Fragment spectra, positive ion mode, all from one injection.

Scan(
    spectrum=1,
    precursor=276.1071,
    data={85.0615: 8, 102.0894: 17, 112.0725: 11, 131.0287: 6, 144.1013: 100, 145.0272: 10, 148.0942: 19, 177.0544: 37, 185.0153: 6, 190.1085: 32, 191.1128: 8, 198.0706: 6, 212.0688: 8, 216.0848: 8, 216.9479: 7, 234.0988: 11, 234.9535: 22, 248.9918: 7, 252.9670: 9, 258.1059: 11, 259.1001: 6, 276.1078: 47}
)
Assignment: Likely formula C11H17NO7 ([M+H]+, ion C11H18NO7+). This scan alone may not settle the call. (p = 0.73). Retention 89 s.
Annotated peaks: 144.1013 C7H14NO2+; 145.0272 C9H5O2+; 177.0544 C10H9O3+ loss of CH9NO4; 190.1085 C8H16NO4+ loss of C3H2O3; 216.0848 C9H14NO5+ loss of C2H4O2; 234.0988 C9H16NO6+ loss of C2H2O; 276.1078 C11H18NO7+ (precursor)

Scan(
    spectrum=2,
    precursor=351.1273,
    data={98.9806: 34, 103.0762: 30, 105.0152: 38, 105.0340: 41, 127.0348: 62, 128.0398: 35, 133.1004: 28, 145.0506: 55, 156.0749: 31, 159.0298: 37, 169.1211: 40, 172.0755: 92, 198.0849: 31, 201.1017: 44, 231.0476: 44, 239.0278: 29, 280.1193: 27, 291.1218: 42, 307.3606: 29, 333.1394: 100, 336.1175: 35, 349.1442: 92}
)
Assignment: Tentative composition C14H23O10+. This scan alone may not settle the call. Much of the strong signal is not assigned to this ion. Retention 98 s.

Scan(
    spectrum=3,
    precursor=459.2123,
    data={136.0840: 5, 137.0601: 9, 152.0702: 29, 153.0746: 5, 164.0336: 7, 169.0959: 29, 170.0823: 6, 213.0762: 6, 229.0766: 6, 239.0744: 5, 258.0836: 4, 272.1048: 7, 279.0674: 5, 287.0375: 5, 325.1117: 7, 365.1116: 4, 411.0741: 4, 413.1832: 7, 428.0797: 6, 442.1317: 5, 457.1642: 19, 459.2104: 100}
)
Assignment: Tentative composition C24H31N2O7+. This ion alone may not settle the call. (p = 0.53). Retention 122 s.
Annotated peaks: 137.0601 C8H9O2+; 152.0702 C8H10NO2+; 164.0336 C8H6NO3+; 169.0959 C8H13N2O2+; 170.0823 C8H12NO3+; 213.0762 C10H13O5+; 229.0766 C16H9N2+; 459.2104 C24H31N2O7+ (precursor)

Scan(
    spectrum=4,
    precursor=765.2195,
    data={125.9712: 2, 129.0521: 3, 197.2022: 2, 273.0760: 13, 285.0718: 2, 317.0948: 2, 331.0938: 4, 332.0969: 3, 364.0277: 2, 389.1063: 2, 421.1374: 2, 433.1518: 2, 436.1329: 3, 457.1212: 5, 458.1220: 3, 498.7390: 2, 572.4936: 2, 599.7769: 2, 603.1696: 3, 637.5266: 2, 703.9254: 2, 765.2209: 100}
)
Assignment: Tentative composition C33H42NaO19+. (p = 0.68). Retention 126 s.
Structure candidates for C33H42O19 [M+Na]+, most likely first: Troxerutin, CC1OC(OCC2OC(Oc3c(-c4ccc(OCCO)c(OCCO)c4)oc4cc(OCCO)cc(O)c4c3=O)C(O)C(O)C2O)C(O)C(O)C1O (0.07); CC1OC(OCC2OC(Oc3cc(O)c4c(c3)OC(c3ccc(OC5OC(CO)C(O)C(O)C5O)cc3)CC4=O)C(O)C(O)C2O)C(O)C(O)C1O (0.04); none of these (0.89)
Annotated peaks: 129.0521 C4H10NaO3+; 273.0760 C15H13O5+; 421.1374 C17H25O12+; 457.1212 C16H25O15+; 765.2209 C33H42NaO19+ (precursor)

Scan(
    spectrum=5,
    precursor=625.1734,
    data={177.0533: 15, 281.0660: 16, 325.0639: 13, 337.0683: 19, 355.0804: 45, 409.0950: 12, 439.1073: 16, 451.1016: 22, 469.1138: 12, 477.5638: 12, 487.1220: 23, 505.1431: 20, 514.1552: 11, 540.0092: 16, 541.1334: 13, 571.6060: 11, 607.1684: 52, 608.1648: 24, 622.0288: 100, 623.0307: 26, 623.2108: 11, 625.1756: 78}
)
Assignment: Tentative composition C28H33O16+. Retention 127 s.

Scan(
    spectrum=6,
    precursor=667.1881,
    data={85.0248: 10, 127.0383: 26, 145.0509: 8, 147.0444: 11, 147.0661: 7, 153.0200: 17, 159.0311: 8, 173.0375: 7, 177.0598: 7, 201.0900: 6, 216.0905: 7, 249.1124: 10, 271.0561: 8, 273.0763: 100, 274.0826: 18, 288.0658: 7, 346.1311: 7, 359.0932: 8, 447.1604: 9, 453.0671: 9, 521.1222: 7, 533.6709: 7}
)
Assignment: Likely formula C30H34O17 ([M+H]+, ion C30H35O17+). (p = 0.72). Retention 153 s.
Structure candidates for C30H34O17 [M+H]+, most likely first: 6''-O-Malonylnaringin, CC1OC(OC2C(Oc3cc(O)c4c(c3)OC(c3ccc(O)cc3)CC4=O)OC(COC(=O)CC(=O)O)C(O)C2O)C(O)C(O)C1O (0.38); COC(=O)CC(=O)OCC1OC(OC2=Cc3c(O)cc(O)cc3OC2c2ccc(O)cc2)C(OC2OCC(O)C(O)C2O)C(O)C1O (0.04); CC1OC(Oc2cc(O)c3c(c2)OC(c2ccc(O)cc2)CC3=O)C(OC2OC(COC(=O)CC(=O)O)C(O)C(O)C2O)C(O)C1O (in silico) (0.03); none of these (0.55)
Annotated peaks: 127.0383 C6H7O3+; 147.0444 C9H7O2+; 147.0661 C6H11O4+; 201.0900 C13H13O2+; 249.1124 C14H17O4+; 273.0763 C15H13O5+; 359.0932 C22H15O5+; 447.1604 C23H27O9+; 453.0671 C19H17O13+

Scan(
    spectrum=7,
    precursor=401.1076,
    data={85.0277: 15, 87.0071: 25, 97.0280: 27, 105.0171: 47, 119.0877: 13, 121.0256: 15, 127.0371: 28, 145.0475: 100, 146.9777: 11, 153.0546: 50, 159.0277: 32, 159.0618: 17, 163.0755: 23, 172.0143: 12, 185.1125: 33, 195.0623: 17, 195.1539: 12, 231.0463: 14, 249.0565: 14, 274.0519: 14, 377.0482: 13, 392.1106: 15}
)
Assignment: Tentative composition C17H21O11+. Much of the strong signal is not assigned to this ion. Retention 154 s.

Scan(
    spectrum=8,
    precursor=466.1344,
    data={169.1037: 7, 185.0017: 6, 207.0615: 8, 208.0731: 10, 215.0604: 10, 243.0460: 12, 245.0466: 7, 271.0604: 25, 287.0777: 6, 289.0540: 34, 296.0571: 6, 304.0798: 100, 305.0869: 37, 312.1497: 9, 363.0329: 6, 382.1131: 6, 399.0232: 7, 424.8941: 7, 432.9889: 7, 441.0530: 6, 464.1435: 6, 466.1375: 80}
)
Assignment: Tentative composition C21H24NO11+. (p = 0.79). Retention 192 s.
Annotated peaks: 271.0604 C15H11O5+; 287.0777 C12H15O8+; 289.0540 C11H13O9+; 304.0798 C15H14NO6+; 305.0869 C12H17O9+; 363.0329 C16H11O10+; 382.1131 C17H20NO9+ loss of C4H4O2; 466.1375 C21H24NO11+ (precursor)

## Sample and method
Species: Citrus sinensis
MS platform: maXis 4G
Preparation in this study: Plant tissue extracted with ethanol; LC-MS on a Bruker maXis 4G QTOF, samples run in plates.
Sample metadata: material: Leaf; health: Non-Survivor; strain: Ruby Red; genotype: rootstock: 897 (Cleo x Flying Dragon Trifoliate); hlb disease rating: 3
Dataset: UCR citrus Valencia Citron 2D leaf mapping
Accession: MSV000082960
